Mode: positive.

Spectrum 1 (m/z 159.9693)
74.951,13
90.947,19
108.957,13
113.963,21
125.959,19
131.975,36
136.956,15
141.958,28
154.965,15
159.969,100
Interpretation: Ion formula probably C4H2NO4S+. Retention time: 10.1 min.

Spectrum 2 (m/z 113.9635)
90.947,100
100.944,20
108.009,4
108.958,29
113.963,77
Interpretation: Reads as inorganic or metal-containing ion. Retention time: 10.1 min.

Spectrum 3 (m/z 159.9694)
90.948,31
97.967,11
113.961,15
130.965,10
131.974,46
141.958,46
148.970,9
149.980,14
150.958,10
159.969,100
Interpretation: Ion formula probably C4H2NO4S+. A better scan would help confirm this. Retention time: 10.1 min.

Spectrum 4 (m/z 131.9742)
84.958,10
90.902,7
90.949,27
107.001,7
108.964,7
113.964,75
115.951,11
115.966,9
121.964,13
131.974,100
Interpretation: Reads as iron adduct ion (FeC2H6NO2+). A better scan would help confirm this. Retention time: 10.1 min.

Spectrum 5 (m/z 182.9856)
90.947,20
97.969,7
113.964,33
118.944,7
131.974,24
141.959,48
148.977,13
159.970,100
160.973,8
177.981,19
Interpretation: Reads as inorganic or metal-containing ion. Retention time: 10.1 min.

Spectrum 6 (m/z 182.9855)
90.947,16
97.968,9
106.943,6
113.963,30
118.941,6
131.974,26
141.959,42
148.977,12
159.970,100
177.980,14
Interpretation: Reads as inorganic or metal-containing ion. Retention time: 10.1 min.

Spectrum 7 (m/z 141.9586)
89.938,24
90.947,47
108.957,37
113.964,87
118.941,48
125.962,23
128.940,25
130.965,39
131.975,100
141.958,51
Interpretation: Reads as inorganic or metal-containing ion. Retention time: 10.1 min.

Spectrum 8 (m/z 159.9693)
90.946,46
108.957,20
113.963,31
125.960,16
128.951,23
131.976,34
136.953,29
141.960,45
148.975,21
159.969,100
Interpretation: Ion formula probably C4H2NO4S+. A better scan would help confirm this. Retention time: 10.1 min.

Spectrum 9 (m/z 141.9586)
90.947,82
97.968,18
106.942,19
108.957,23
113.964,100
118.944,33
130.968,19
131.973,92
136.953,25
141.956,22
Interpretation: Reads as inorganic or metal-containing ion. Retention time: 10.1 min.

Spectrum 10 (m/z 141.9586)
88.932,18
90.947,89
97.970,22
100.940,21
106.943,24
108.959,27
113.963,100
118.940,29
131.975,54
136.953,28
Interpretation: Reads as inorganic or metal-containing ion. Retention time: 10.2 min.

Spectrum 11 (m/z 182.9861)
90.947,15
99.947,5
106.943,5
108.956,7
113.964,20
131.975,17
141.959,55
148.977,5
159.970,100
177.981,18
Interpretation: Reads as inorganic or metal-containing ion. Retention time: 10.3 min.

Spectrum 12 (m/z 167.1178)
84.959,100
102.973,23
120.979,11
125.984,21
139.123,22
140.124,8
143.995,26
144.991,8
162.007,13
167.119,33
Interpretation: Ion formula probably C9H15N2O+. A better scan would help confirm this. Some main peaks are unassigned, so the spectrum may be mixed. Retention time: 10.3 min.

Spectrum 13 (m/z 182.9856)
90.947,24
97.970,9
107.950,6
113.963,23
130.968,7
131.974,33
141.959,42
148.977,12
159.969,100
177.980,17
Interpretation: Reads as inorganic or metal-containing ion. Retention time: 10.3 min.

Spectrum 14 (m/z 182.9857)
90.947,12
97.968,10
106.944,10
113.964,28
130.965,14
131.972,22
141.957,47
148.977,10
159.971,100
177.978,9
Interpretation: Reads as inorganic or metal-containing ion. Retention time: 10.3 min.

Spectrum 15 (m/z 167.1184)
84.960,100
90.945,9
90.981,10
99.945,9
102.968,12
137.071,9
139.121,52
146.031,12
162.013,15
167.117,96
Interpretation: Ion formula probably C9H15N2O+. A better scan would help confirm this. Some main peaks are unassigned, so the spectrum may be mixed. Retention time: 10.3 min.

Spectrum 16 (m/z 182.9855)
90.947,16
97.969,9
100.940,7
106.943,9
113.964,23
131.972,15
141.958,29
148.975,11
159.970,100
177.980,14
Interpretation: Reads as inorganic or metal-containing ion. Retention time: 10.3 min.

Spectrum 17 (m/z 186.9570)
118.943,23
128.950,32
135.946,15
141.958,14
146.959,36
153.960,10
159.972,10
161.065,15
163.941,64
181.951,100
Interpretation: Reads as inorganic or metal-containing ion. Retention time: 10.4 min.

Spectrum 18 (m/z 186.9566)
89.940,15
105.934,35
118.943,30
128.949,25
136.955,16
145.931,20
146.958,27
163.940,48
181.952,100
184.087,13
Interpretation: Reads as inorganic or metal-containing ion. A better scan would help confirm this. Retention time: 10.4 min.

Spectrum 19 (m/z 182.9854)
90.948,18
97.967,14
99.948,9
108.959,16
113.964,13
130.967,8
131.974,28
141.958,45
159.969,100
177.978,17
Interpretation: Reads as inorganic or metal-containing ion. Retention time: 10.4 min.

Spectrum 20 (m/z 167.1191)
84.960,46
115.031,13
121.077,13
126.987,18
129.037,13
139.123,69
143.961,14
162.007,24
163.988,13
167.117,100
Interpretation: Ion formula probably C9H15N2O+. A better scan would help confirm this. Retention time: 10.4 min.

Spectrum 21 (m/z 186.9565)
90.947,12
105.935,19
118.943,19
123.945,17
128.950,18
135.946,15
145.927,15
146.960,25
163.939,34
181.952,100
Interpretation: Reads as inorganic or metal-containing ion. Retention time: 10.4 min.

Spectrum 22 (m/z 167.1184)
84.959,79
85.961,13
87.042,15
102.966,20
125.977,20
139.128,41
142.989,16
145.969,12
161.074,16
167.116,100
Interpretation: Ion formula probably C9H15N2O+. A better scan would help confirm this. Some main peaks are unassigned, so the spectrum may be mixed. Retention time: 10.4 min.

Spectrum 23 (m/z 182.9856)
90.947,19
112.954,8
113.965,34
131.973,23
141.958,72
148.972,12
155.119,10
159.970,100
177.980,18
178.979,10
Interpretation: Reads as inorganic or metal-containing ion. Retention time: 10.4 min.

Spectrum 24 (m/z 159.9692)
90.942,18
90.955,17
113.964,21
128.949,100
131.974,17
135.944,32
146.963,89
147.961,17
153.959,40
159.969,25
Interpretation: Reads as inorganic or metal-containing ion. Retention time: 10.4 min.

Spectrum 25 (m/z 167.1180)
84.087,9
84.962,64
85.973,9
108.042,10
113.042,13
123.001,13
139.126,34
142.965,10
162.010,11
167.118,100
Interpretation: Ion formula probably C9H15N2O+. A better scan would help confirm this. Retention time: 10.4 min.

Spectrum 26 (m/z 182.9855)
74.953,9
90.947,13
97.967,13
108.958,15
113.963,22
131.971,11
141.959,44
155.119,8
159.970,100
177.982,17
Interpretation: Reads as inorganic or metal-containing ion. Retention time: 10.4 min.

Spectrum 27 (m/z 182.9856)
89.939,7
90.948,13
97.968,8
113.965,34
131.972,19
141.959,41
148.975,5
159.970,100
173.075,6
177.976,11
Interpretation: Reads as inorganic or metal-containing ion. Retention time: 10.4 min.

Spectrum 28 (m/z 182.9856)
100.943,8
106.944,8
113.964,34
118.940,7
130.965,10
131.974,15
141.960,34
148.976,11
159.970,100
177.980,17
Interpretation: Reads as inorganic or metal-containing ion. Retention time: 10.4 min.

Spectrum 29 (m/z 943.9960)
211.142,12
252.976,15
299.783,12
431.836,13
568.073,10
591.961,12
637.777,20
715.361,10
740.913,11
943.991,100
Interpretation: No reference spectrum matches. Formula: undetermined. Losses from the precursor: C8H13NO5 to 740.913. Retention time: 10.5 min.

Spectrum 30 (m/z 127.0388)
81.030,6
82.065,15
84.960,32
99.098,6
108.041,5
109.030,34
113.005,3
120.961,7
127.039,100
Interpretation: Ion formula probably C6H7O3+. A better scan would help confirm this. Retention time: 10.6 min.

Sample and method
Source given for the study: Homo sapiens
MS platform: maXis
Study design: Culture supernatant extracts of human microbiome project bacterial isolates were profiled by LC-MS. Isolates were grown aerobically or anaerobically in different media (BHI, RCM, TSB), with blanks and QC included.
This injection: strain: Phascolarctobacterium sp. 3 1 syn4; material: culture supernatant; method: C18 reverse phase, positive ESI, maXis Impact HD; setting: anaerobic; extract: SPE, 100% methanol elution; medium: reinforced clostridial medium
Title: HMP cultures full set
